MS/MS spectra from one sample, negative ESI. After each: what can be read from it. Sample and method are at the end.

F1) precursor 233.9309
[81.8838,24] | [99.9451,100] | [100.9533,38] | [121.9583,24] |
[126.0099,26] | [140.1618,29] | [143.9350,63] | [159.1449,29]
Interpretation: Reads as inorganic or metal-containing ion. RT 2.1 min. Energy setting: 35.

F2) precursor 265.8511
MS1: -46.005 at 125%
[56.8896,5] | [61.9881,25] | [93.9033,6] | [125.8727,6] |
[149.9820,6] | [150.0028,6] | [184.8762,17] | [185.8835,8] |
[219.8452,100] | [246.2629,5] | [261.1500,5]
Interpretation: Reads as inorganic or metal-containing ion. RT 2.1 min. Energy setting: 35.

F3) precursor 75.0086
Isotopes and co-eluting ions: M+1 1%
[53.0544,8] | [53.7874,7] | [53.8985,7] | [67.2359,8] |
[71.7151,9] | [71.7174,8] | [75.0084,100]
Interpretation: The ion is C2H3O3-. A better scan would help confirm this. RT 2.1 min. Energy setting: 35.

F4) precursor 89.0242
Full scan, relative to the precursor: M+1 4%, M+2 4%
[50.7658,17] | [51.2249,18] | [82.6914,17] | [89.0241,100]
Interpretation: The ion is C3H5O3-. A better scan would help confirm this. RT 2.1 min. Energy setting: 35.

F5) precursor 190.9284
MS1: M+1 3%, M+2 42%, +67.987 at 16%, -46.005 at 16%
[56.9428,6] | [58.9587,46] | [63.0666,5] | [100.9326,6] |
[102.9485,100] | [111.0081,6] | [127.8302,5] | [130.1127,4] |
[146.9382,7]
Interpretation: Reads as inorganic or metal-containing ion. RT 2.1 min. Energy setting: 35.

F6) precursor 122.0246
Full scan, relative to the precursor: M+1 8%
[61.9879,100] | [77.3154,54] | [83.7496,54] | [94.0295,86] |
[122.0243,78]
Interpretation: Ion formula probably C6H4NO2-. Some main peaks are unassigned, so the spectrum may be mixed. RT 2.1 min. Energy setting: 35.

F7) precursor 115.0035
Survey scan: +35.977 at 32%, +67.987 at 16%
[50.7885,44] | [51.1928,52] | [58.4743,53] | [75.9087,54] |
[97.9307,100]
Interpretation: The ion is C4H3O4-. A better scan would help confirm this. Some main peaks are unassigned, so the spectrum may be mixed. RT 2.1 min. Energy setting: 35.

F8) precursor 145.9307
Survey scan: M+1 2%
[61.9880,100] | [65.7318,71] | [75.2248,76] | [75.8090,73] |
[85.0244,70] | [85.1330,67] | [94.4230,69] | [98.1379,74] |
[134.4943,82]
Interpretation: Reads as inorganic or metal-containing ion. A better scan would help confirm this. RT 2.1 min. Energy setting: 35.

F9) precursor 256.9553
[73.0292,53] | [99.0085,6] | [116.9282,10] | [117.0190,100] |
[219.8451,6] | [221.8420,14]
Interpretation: Reads as inorganic or metal-containing ion. A better scan would help confirm this. The spectrum may be mixed. RT 2.1 min. Energy setting: 35.

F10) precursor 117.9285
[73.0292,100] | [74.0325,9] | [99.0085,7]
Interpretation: Reads as inorganic or metal-containing ion. A better scan would help confirm this. The spectrum may be mixed. RT 2.1 min. Energy setting: 35.

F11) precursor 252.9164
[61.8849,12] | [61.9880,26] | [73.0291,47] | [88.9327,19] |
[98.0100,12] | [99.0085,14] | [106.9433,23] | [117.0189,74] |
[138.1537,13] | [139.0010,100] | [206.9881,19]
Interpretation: Reads as inorganic or metal-containing ion. A better scan would help confirm this. RT 2.1 min. Energy setting: 35.

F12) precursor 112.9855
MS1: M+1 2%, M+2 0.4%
[68.9955,100] "CF3-"
Interpretation: Likely Trifluoroacetic acid, O=C(O)C(F)(F)F (C2HF3O2, [M-H]-). A better scan would help confirm this. RT 2.2 min. Energy setting: 35.
Chance of each structure for C2HF3O2 [M-H]-: Trifluoroacetic acid, O=C(O)C(F)(F)F: 0.76 | not listed: 0.24

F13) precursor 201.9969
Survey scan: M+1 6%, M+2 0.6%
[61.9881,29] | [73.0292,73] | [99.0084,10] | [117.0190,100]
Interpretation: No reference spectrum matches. Formula: undetermined. RT 2.2 min. Energy setting: 35.

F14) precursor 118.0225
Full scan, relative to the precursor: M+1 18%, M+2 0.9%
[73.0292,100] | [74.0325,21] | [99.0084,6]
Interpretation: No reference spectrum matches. Formula: undetermined. RT 2.2 min. Energy setting: 35.

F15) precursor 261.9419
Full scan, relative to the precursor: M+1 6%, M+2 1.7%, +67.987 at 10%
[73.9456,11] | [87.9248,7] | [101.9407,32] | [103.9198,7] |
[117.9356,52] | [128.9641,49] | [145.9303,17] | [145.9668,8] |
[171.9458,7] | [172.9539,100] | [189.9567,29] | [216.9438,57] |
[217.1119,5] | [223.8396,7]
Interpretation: Reads as inorganic or metal-containing ion. RT 2.2 min. Energy setting: 35.

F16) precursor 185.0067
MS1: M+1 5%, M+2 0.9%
[73.0292,97] "C3H5O2-" | [99.0084,10] "C4H3O3-" | [117.0190,100] "C4H5O4-"
Interpretation: Likely Succinic acid, O=C(O)CCC(=O)O (C4H6O4, [M-H+HCOONa]-). Another ion of the same compound would help confirm this. RT 2.2 min. Energy setting: 35.

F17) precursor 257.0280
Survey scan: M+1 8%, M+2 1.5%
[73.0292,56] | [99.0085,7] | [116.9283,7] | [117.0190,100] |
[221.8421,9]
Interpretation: Reads as inorganic or metal-containing ion. A better scan would help confirm this. RT 2.2 min. Energy setting: 35.

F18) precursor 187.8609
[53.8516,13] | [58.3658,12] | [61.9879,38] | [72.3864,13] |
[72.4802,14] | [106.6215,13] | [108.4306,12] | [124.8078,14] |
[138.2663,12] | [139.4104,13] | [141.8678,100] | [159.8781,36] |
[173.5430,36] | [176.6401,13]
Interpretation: Reads as inorganic or metal-containing ion. A better scan would help confirm this. RT 2.2 min. Energy setting: 35.

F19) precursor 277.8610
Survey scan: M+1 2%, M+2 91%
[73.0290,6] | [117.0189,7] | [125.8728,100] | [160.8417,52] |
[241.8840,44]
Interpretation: Reads as inorganic or metal-containing ion. RT 2.2 min. Energy setting: 35.

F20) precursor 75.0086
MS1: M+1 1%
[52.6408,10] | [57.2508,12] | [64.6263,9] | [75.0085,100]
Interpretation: The ion is C2H3O3-. A better scan would help confirm this. RT 2.2 min. Energy setting: 35.

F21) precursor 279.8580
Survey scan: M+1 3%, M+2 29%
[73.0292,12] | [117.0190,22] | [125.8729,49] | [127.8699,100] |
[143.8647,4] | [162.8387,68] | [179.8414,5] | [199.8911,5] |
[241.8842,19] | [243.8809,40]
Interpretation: Reads as inorganic or metal-containing ion. RT 2.2 min. Energy setting: 35.

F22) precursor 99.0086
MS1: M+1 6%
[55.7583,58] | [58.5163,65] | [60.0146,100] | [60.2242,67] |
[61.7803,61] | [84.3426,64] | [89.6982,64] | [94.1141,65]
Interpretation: Ion formula probably C4H3O3-. Another ion of the same compound would help confirm this. Some main peaks are unassigned, so the spectrum may be mixed. RT 2.2 min. Energy setting: 35.

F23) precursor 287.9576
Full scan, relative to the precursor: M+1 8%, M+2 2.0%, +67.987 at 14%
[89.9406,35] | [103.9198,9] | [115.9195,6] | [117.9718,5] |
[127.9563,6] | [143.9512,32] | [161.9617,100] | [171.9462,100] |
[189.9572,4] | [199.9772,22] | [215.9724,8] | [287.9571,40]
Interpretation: Reads as inorganic or metal-containing ion. RT 2.2 min. Energy setting: 35.

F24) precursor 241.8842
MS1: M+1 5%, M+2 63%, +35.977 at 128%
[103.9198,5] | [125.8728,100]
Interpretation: Reads as inorganic or metal-containing ion. A better scan would help confirm this. RT 2.2 min. Energy setting: 35.

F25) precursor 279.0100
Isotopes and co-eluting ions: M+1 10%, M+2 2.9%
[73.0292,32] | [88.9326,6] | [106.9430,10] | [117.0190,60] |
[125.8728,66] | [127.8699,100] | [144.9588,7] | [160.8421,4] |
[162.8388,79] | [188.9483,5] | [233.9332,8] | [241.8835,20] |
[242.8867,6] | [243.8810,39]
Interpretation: Reads as inorganic or metal-containing ion. RT 2.2 min. Energy setting: 35.

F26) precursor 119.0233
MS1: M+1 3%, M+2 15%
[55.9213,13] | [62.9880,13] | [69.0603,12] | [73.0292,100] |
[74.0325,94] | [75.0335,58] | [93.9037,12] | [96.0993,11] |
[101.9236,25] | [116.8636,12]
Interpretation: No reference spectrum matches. Formula: undetermined. Mass differences fit CO2 to 75.0335. RT 2.2 min. Energy setting: 35.

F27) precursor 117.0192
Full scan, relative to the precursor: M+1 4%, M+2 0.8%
[73.0292,100] "C3H5O2-" | [99.0085,7] "C4H3O3-" | [117.0190,13] "C4H5O4- precursor"
Interpretation: Likely Succinic acid, O=C(O)CCC(=O)O (C4H6O4, [M-H]-). RT 2.2 min. Energy setting: 35.
Chance of each structure for C4H6O4 [M-H]-: Succinic acid, O=C(O)CCC(=O)O: 0.72 | not listed: 0.28

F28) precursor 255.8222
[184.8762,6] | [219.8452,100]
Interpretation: Reads as inorganic or metal-containing ion. RT 2.2 min. Energy setting: 35.

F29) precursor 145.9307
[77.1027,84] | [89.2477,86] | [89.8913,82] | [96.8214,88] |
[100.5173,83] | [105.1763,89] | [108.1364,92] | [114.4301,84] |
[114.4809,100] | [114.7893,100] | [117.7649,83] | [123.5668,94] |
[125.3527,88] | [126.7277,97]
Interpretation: Reads as inorganic or metal-containing ion. A better scan would help confirm this. RT 2.2 min. Energy setting: 35.

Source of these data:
Source: Vibrio cholerae
Acquired on: Thermo Fusion Orbitrap
Study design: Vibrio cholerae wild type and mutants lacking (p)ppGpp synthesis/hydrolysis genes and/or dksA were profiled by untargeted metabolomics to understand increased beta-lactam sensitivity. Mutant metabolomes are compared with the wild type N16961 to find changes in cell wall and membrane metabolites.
Strain: N16961 background
Method: rp neg
Material: bacterial cells
This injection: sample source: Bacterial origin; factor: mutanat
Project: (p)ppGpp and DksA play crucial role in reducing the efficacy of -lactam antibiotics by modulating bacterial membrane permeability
